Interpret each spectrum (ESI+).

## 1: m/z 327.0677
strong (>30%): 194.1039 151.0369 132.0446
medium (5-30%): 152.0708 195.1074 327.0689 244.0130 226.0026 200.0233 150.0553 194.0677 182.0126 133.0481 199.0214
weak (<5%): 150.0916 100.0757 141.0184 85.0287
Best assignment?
Composition C12H16NaO9+; not identified further. A better scan would help confirm this. Much of the strong signal is not assigned to this ion. tR 38 s.

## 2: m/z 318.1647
strong (>30%): 201.1235 [C9H17N2O3+] 86.0966 [C5H12N+] 159.0768 [C6H11N2O3+] 173.0924 [C7H13N2O3+]
medium (5-30%): 142.0865 [C7H12NO2+] 132.1021 [C6H14NO2+] 187.0715 [C7H11N2O4+] 141.0660 [C6H9N2O2+] 201.0875 [C8H13N2O4+] 229.1186 [C10H17N2O4+ loss of C3H7NO2] 128.0708 [C6H10NO2+] 113.0711 [C5H9N2O+] 72.0812 [C4H10N+] 102.0551 [C4H8NO2+] 143.1181 [C7H15N2O+] 189.1235 [C8H17N2O3+] 155.1181 [C8H15N2O+] 88.0395 [C3H6NO2+]
What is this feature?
Ion C13H24N3O6+, likely [M+H]+ of C13H23N3O6; structure open. A better scan would help confirm this. (p = 0.75). tR 38 s.

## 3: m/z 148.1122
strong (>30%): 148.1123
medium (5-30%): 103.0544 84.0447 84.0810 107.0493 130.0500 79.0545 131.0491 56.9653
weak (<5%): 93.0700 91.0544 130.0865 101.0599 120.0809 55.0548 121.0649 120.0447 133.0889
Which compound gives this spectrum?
Composition C10H14N+; not identified further. A better scan would help confirm this. tR 39 s.

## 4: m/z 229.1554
strong (>30%): 229.1550 [C11H21N2O3+ precursor] 70.0655 [C4H8N+] 116.0707 [C5H10NO2+] 86.0966 [C5H12N+]
medium (5-30%): 183.1131 [C9H15N2O2+ loss of C2H6O] 85.0286 [C4H5O2+] 84.0810 [C5H10N+] 126.0915 [C7H12NO+] 155.1180 [C8H15N2O+ loss of C3H6O2] 185.1288 [C9H17N2O2+ loss of C2H4O] 72.0811 [C4H10N+] 84.0446 [C4H6NO+] 211.1085 142.0864 [C7H12NO2+ loss of C4H9NO] 184.0429 150.0552 141.1023 [C7H13N2O+ loss of C4H8O2] 130.0501 [C5H8NO3+ loss of C6H13N]
Annotation?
Ion C11H21N2O3+, likely [M+H]+ of C11H20N2O3; structure open. (p = 0.71). tR 39 s.

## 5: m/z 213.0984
strong (>30%): 185.1036 [C7H13N4O2+ loss of CO] 170.0801 [C6H10N4O2+•]
medium (5-30%): 177.1026 195.1131 135.0918 149.1075 72.0811 [C4H10N+] 95.0129 [C5H3O2+]
weak (<5%): 194.0799 150.0077 84.0810 70.0291 167.0703 126.0550 166.0864 168.0480 167.1181 151.0868
Which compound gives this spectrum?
Tentative composition C8H13N4O3+. This ion alone may not settle the call. (p = 0.72). tR 40 s.

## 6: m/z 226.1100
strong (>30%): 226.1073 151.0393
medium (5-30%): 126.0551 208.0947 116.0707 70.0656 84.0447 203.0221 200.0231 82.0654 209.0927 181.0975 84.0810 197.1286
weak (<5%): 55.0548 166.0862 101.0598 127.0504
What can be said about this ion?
By mass alone: 84.0810 C5H10N+, 82.0654 C5H8N+, 70.0656 C4H8N+, 55.0548 C4H7+. No confident formula. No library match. tR 40 s.

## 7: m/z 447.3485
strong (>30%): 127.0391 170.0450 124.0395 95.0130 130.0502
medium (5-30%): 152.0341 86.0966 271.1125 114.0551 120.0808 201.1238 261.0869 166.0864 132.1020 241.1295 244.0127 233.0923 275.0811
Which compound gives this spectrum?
By mass alone: 130.0502 C5H8NO3+, 120.0808 C8H10N+, 114.0551 C5H8NO2+, 95.0130 C5H3O2+, 86.0966 C5H12N+. No confident formula. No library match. tR 40 s.

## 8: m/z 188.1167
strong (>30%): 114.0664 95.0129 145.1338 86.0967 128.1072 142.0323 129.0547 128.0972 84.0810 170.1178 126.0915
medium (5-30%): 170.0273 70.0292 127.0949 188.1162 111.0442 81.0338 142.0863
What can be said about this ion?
By mass alone: 86.0967 C5H12N+, 84.0810 C5H10N+. No confident formula. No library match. tR 40 s.

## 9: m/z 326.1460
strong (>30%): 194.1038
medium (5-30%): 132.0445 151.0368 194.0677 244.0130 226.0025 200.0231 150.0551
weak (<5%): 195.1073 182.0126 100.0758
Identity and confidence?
Mass differences fit C5H8O4 to 194.1038. No confident formula. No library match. tR 40 s.

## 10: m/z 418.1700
strong (>30%): 156.0771 [C6H10N3O2+] 225.0986 [C9H13N4O3+] 110.0714 [C5H8N3+] 164.0821 [C8H10N3O+]
medium (5-30%): 400.1620 [C19H22N5O5+ loss of H2O] 235.0829 [C10H11N4O3+] 253.0933 [C10H13N4O4+] 208.0720 [C9H10N3O3+] 207.0880 [C9H11N4O2+] 244.0131 200.0233 418.1728 [C19H24N5O6+ precursor] 114.0663 [C4H8N3O+] 236.0667 [C10H10N3O4+] 226.0026 86.0967 [C5H12N+] 182.0126 303.1448 [C15H19N4O3+]
Which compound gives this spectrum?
[M+H]+ of C19H23N5O6; a weak lead is NC(CC(=O)O)C(=O)NC(Cc1cnc[nH]1)C(=O)NC(Cc1ccccc1)C(=O)O or something close to it. (p = 0.52). tR 41 s.
Structure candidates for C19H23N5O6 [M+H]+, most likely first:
- NC(CC(=O)O)C(=O)NC(Cc1cnc[nH]1)C(=O)NC(Cc1ccccc1)C(=O)O: 0.26
- none of these: 0.74

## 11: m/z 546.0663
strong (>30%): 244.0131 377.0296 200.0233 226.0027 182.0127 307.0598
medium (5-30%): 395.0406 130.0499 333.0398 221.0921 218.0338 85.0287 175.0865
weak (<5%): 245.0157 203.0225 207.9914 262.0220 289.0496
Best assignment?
By mass alone: 130.0499 C5H8NO3+, 85.0287 C4H5O2+. No confident formula. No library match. tR 41 s.

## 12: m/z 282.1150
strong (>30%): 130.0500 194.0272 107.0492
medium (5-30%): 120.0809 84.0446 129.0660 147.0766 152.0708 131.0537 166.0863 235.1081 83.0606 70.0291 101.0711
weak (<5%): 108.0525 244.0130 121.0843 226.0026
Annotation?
By mass alone: 130.0500 C5H8NO3+, 120.0809 C8H10N+, 84.0446 C4H6NO+, 70.0291 C3H4NO+. Formula candidates: C14H20NO3S+ (57% of fragment height). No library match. tR 42 s.

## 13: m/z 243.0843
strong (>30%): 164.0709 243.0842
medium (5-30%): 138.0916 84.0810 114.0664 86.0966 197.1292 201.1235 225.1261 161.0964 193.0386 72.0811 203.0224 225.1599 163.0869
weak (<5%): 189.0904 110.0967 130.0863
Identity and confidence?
By mass alone: 84.0810 C5H10N+, 72.0811 C4H10N+. No confident formula. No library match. tR 42 s.

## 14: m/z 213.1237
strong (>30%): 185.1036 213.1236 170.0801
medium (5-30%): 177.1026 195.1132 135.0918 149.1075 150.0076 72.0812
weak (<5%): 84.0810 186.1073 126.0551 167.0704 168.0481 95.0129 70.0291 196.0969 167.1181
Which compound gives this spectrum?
Ion C10H17N2O3+, likely [M+H]+ of C10H16N2O3; structure open. tR 42 s.

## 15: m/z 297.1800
strong (>30%): 100.0758 [C5H10NO+] 114.0664 169.1338 [C9H17N2O+]
medium (5-30%): 85.0286 [C4H5O2+] 297.1808 [C15H25N2O4+ precursor] 114.1279 [C7H16N+] 185.1287 [C9H17N2O2+] 112.1122 [C7H14N+] 84.0811 [C5H10N+] 126.0914 [C7H12NO+] 136.0620
weak (<5%): 136.0758 [C8H10NO+] 150.0777 241.0862 60.0813 [C3H10N+] 166.0726 137.0600 141.0183
Identity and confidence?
Tentative composition C15H25N2O4+. (p = 0.73). tR 43 s.

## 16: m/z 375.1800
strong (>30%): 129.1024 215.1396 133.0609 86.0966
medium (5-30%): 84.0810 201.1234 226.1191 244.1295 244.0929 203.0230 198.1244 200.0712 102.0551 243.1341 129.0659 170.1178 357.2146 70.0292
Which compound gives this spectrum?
By mass alone: 129.0659 C5H9N2O2+, 102.0551 C4H8NO2+, 86.0966 C5H12N+, 84.0810 C5H10N+, 70.0292 C3H4NO+. No confident formula. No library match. tR 45 s.

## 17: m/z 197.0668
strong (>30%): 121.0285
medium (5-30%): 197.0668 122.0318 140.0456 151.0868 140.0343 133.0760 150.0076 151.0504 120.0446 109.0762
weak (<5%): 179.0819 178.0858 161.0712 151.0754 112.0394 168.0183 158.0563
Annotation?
Ion C7H9N4O3+, likely [M+H]+ of C7H8N4O3; structure open. tR 45 s.

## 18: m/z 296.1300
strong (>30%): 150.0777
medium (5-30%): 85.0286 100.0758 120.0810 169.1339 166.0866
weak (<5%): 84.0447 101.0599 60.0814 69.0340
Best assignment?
By mass alone: 120.0810 C8H10N+, 85.0286 C4H5O2+. No confident formula. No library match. tR 46 s.

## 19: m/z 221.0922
strong (>30%): 175.0869 [C10H11N2O+ loss of CH2O2] 158.0604 [C10H8NO+ loss of CH5NO2]
medium (5-30%): 221.0924 [C11H13N2O3+ precursor] 130.0653 [C9H8N+ loss of C2H5NO3] 101.0599 [C5H9O2+] 111.0442 [C6H7O2+] 129.0547 [C6H9O3+ loss of C5H4N2] 176.1072 157.0761 [C10H9N2+ loss of CH2O2 + H2O] 132.0445 [C8H6NO+ loss of C3H7NO2] 204.0657 [C11H10NO3+ loss of NH3] 203.0910
weak (<5%): 83.0494 [C5H7O+] 176.0902 147.0656 107.0857 [C8H11+] 55.0548 93.0701
Annotation?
[M+H]+ of C11H12N2O3; best candidate, uncertain: Oxindolylalanine, NC(CC1C(=O)Nc2ccccc21)C(=O)O. (p = 0.60). tR 47 s.
Structure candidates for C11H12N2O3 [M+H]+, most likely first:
- Oxindolylalanine, NC(CC1C(=O)Nc2ccccc21)C(=O)O: 0.60
- O=C(O)C1CC2c3ccccc3NOC2N1: 0.04
- 2-(3-amino-2-oxo-3,4-dihydro-1H-quinolin-4-yl)acetic acid, NC1C(=O)Nc2ccccc2C1CC(=O)O: 0.04
- O=C(O)C1CC2(O)c3ccccc3NC2N1: 0.03
- none of these: 0.29

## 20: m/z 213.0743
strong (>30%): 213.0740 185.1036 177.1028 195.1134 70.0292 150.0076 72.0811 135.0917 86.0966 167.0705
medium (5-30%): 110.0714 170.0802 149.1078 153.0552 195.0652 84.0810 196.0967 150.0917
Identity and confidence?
By mass alone: 153.0552 C8H9O3+, 70.0292 C3H4NO+. No confident formula. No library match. tR 48 s.

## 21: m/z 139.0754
strong (>30%): 56.9654 83.0494 [C5H7O+ loss of C3H4O] 93.0701 [C7H9+ loss of CH2O2] 97.0650 [C6H9O+ loss of C2H2O] 139.0757 [C8H11O2+ precursor] 95.0493 [C6H7O+ loss of C2H4O] 79.0546 [C6H7+ loss of C2H4O2] 121.0651 [C8H9O+ loss of H2O] 111.0556
medium (5-30%): 79.0182 [C5H3O+ loss of C3H8O] 55.0549 [C4H7+ loss of C4H4O2] 120.0446 111.0806 [C7H11O+ loss of CO] 69.0703 [C5H9+ loss of C3H2O2] 55.0185 [C3H3O+ loss of C5H8O] 88.0233 67.0547 [C5H7+ loss of C3H4O2] 91.0543 [C7H7+ loss of CH4O2]
What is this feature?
Ion C8H11O2+, likely [M+H]+ of C8H10O2; structure open. (p = 0.76). tR 49 s.
Structure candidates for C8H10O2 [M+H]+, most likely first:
- 4-[(1S)-1-hydroxyethyl]phenol, CC(O)c1ccc(O)cc1: 0.08
- 4-Hydroxyphenylethanol, OCCc1ccc(O)cc1: 0.06
- none of these: 0.86

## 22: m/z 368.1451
strong (>30%): 235.1081 [C12H15N2O3+] 193.0497 [C10H9O4+] 120.0810 [C8H10N+]
medium (5-30%): 192.0656 [C10H10NO3+] 192.1013 [C11H14NO2+] 114.0664 [C4H8N3O+] 263.1028 [C13H15N2O4+] 136.0758 [C8H10NO+] 191.0825 [C10H11N2O2+] 218.0823 [C12H12NO3+] 130.0653 [C9H8N+] 190.0869 [C11H12NO2+] 182.0815 [C9H12NO3+] 189.1025 [C11H13N2O+] 236.1108 166.0865 [C9H12NO2+] 188.0719 [C11H10NO2+] 229.0963 [C13H13N2O2+]
Best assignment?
[M+H]+ of C16H21N3O7; a weak lead is Asp-Phe-Ser, NC(CC(=O)O)C(=O)NC(Cc1ccccc1)C(=O)NC(CO)C(=O)O or something close to it. (p = 0.52). tR 49 s.
Structure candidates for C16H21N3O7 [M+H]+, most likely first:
- Asp-Phe-Ser, NC(CC(=O)O)C(=O)NC(Cc1ccccc1)C(=O)NC(CO)C(=O)O: 0.41
- Phe-Asp-Ser, NC(Cc1ccccc1)C(=O)NC(CC(=O)O)C(=O)NC(CO)C(=O)O: 0.05
- none of these: 0.54

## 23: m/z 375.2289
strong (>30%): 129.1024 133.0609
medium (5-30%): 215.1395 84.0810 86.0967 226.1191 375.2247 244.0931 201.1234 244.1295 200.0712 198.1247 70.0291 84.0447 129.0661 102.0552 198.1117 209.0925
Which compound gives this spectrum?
Formula candidates: C21H31N2O4+ (87% of fragment height). If right, neutral C21H30N2O4, [M+H]+. If C21H31N2O4+: assigned ions: 215.1395 C10H19N2O3+, 209.0925 C10H13N2O3+, 201.1234 C9H17N2O3+, 200.0712 C12H10NO2+, 198.1117 C10H16NO3+, 133.0609 C4H9N2O3+, 129.1024 C6H13N2O+, 129.0661 C5H9N2O2+, 102.0552 C4H8NO2+, 86.0967 C5H12N+, 84.0810 C5H10N+, 84.0447 C4H6NO+, 70.0291 C3H4NO+. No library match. tR 49 s.

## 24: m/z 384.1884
strong (>30%): 156.0771 [C6H10N3O2+] 225.0986 [C9H13N4O3+] 252.0729 [C9H10N5O4+] 110.0714 [C5H8N3+] 164.0822 [C8H10N3O+] 366.1779 [C16H24N5O5+ loss of H2O]
medium (5-30%): 235.0829 [C10H11N4O3+] 384.1880 [C16H26N5O6+ precursor] 253.0942 [C10H13N4O4+] 208.0718 [C9H10N3O3+] 207.0880 [C9H11N4O2+] 236.0667 [C10H10N3O4+] 269.1608 [C12H21N4O3+] 367.1601 [C16H23N4O6+ loss of NH3] 122.0714 [C6H8N3+] 271.1035 [C10H15N4O5+] 208.0964 [C11H14NO3+]
weak (<5%): 234.0622
What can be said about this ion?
[M+H]+ of C16H25N5O6; a weak lead is CC(C)CC(NC(=O)C(Cc1cnc[nH]1)NC(=O)C(N)CC(=O)O)C(=O)O or something close to it. (p = 0.51). tR 50 s.

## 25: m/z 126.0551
strong (>30%): 126.0552 [C6H8NO2+ precursor] 84.9599 84.0447 [C4H6NO+ loss of C2H2O] 99.0442 [C5H7O2+ loss of HCN]
medium (5-30%): 81.0702 98.0602 [C5H8NO+ loss of CO] 81.0338 [C5H5O+ loss of CH3NO] 56.9654 102.9704 79.0546 80.0498 [C5H6N+ loss of CH2O2] 71.0496 [C4H7O+ loss of C2HNO] 79.0182 [C5H3O+ loss of CH5NO] 109.0287 [C6H5O2+ loss of NH3] 67.0547 [C5H7+ loss of CHNO2] 69.0703 109.0650 120.9810
Best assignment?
Composition C6H8NO2+; not identified further. (p = 0.97). tR 51 s.

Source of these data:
Sample origin: Homo sapiens
Acquired on: Q Exactive
Run details: extract: methanol; material: urine; clinical group: healthy; method: C18 positive ESI, Q Exactive
Title: Amerindians UrbanizationGradient
Accession: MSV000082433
